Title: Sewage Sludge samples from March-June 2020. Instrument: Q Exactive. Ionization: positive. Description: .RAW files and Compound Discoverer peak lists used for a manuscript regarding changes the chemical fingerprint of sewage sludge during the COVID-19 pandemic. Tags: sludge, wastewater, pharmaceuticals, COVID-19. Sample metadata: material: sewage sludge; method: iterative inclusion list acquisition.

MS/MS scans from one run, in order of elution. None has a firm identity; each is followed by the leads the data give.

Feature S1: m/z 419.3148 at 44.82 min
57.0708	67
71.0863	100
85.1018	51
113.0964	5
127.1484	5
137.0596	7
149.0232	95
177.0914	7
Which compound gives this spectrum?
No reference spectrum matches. No confident formula. Low-mass fragments fit 127.1484 C9H19+, 85.1018 C6H13+.

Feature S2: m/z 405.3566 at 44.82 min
53.0031	4	C3HO+
57.0708	100	C4H9+
71.0863	46	C5H11+
85.1018	40	C6H13+
89.0603	24
99.1172	6	C7H15+
133.0859	8
149.0232	84
167.0341	4
195.1221	13
What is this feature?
Tentatively 2-[2-[2-(2-pentadecoxyethoxy)ethoxy]ethoxy]ethanol, CCCCCCCCCCCCCCCOCCOCCOCCOCCO or a related isomer (C23H48O5, [M+H]+). Likely class: Organooxygen compounds. Confidence 0.62.
Chance of each structure for C23H48O5 [M+H]+: 2-[2-[2-(2-pentadecoxyethoxy)ethoxy]ethoxy]ethanol, CCCCCCCCCCCCCCCOCCOCCOCCOCCO (0.62); something else (0.38)

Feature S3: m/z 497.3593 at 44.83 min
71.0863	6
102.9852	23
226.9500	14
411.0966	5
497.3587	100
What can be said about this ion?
The ion is C30H50NaO4+. Another ion of the same compound would help confirm this.
